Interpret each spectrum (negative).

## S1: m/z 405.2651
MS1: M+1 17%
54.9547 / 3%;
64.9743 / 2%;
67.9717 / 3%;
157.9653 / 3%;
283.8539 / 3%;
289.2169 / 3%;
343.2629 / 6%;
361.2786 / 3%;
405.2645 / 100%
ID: Ion formula C24H37O5-; adduct and structure open. Observed at 86 s.

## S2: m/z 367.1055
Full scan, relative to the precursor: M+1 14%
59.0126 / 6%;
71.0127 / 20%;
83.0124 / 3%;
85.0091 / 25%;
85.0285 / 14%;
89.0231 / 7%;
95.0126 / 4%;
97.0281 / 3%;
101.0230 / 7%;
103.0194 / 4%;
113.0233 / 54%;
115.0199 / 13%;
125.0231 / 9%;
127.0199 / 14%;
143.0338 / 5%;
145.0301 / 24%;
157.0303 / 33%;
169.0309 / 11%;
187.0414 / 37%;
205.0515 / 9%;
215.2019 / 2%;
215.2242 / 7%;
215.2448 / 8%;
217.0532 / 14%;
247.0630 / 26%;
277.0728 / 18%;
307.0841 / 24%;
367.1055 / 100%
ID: Mass differences fit C2H4O2 to 307.0841. Formula candidates: C18H15N4O5- (score 0.21, explains 87%). Observed at 71 s.

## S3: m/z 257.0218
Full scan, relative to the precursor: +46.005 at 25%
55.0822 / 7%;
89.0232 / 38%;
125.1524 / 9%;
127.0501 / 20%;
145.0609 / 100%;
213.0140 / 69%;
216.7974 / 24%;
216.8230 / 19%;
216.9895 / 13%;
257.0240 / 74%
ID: Probably not a sample metabolite as such: nickel adduct ion, NiC6H16N2O3Cl-. A better scan would help confirm this. Observed at 74 s.

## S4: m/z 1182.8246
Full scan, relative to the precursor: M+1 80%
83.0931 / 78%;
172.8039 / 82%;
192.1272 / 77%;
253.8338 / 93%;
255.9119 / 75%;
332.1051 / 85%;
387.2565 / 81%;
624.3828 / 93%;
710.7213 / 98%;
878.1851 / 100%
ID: Ion formula probably C62H108N11O11-. This ion alone may not settle the call. Some main peaks are unassigned, so the spectrum may be mixed. Observed at 56 s.

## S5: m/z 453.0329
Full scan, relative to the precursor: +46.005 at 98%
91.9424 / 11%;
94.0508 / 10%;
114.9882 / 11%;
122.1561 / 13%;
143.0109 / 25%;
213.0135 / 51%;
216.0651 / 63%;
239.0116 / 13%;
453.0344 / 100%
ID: Unassigned. Observed at 103 s.

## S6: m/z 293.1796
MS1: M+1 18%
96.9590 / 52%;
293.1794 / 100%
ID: C14H29O4S-; most likely C14H30O4S as [M-H]-. No structure assigned. Observed at 98 s.

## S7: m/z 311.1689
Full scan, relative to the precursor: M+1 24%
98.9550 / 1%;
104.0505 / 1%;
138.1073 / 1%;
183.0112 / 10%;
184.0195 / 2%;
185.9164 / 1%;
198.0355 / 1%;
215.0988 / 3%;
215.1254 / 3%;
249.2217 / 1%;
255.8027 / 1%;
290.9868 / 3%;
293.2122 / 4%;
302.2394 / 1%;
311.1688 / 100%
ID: Ion formula C17H27O3S-; adduct and structure open. A better scan would help confirm this. Observed at 99 s.

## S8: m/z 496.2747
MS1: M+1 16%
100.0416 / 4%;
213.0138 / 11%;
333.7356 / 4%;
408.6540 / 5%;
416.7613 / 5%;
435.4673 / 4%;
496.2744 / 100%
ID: Ion formula probably C26H42NO6S-. This ion alone may not settle the call. Observed at 78 s.

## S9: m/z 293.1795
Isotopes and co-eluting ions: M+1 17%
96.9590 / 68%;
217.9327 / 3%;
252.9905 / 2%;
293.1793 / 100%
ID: C14H29O4S-; most likely C14H30O4S as [M-H]-. No structure assigned. Observed at 86 s.

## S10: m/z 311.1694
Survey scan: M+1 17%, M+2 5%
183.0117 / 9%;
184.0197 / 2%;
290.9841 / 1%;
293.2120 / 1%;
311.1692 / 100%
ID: Ion formula C17H27O3S-; adduct and structure open. A better scan would help confirm this. Observed at 111 s.

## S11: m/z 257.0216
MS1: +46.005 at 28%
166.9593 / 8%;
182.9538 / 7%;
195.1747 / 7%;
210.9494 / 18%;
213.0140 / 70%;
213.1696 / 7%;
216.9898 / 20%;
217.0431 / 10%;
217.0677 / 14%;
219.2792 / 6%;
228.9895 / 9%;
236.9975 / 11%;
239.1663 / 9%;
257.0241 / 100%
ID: Probably not a sample metabolite as such: nickel adduct ion, NiC6H16N2O3Cl-. A better scan would help confirm this. Observed at 99 s.

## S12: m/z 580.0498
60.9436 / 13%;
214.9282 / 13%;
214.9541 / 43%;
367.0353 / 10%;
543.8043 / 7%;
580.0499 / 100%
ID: Reads as inorganic or metal-containing ion. A better scan would help confirm this. Observed at 58 s.

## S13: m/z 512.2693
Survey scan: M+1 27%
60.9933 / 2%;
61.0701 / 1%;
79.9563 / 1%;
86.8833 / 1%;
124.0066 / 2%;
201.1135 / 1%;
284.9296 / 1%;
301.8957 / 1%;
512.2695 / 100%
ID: Ion formula probably C26H42NO7S-. Observed at 77 s.

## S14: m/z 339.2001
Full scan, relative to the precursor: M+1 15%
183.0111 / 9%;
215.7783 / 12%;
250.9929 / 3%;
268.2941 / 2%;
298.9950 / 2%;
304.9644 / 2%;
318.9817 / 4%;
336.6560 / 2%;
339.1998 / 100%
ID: Ion formula probably C19H31O3S-. A better scan would help confirm this. Observed at 102 s.

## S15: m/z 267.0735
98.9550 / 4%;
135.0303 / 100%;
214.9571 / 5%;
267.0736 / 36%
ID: Likely Inosine, O=c1nc[nH]c2c1ncn2C1OC(CO)C(O)C1O (C10H12N4O5, [M-H]-). Observed at 80 s.
Peaks:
- 135.0303 C4H7O5-
- 267.0736 C10H11N4O5- (precursor)
Chance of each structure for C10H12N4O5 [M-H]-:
- Inosine, O=c1nc[nH]c2c1ncn2C1OC(CO)C(O)C1O, p=78%
- Allopurinol riboside, OCC1OC(n2ncc3c(O)ncnc32)C(O)C1O, p=7%
- 2-(hydroxymethyl)-5-(7H-purin-6-yloxy)oxolane-3,4-diol, OCC1OC(Oc2ncnc3nc[nH]c23)C(O)C1O, p=3%
- other, p=12%

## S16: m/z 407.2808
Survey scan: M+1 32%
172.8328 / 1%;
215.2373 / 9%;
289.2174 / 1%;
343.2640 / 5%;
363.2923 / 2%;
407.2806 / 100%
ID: Ion formula C24H39O5-; adduct and structure open. Observed at 97 s.

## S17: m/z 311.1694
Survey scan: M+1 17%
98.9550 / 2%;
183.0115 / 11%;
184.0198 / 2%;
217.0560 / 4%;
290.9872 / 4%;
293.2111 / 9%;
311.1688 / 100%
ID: C17H27O3S-; most likely C17H28O3S as [M-H]-. No structure assigned. Observed at 88 s.

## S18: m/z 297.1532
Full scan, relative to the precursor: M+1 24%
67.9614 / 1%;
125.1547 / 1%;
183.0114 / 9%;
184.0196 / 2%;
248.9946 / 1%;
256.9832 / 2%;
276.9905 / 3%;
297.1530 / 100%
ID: Ion formula probably C16H25O3S-. A better scan would help confirm this. Observed at 102 s.

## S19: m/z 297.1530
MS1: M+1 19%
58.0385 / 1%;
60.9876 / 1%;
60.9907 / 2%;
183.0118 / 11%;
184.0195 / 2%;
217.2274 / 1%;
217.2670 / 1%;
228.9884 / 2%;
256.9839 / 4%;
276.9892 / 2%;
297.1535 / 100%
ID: Ion formula probably C16H25O3S-. A better scan would help confirm this. Observed at 90 s.

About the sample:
Source: Mus musculus
MS platform: Thermo Q Exactive HF-X Orbitrap
Strain: C57BL/6J
Material: liver
Method: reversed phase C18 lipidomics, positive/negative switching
Extract: water/methanol/MTBE liquid-liquid partition
Genotype: wild type
This injection: chromatography: Reversed phase; Acquity BEH C18 (100 x 2.1mm, 1.7um)
Title: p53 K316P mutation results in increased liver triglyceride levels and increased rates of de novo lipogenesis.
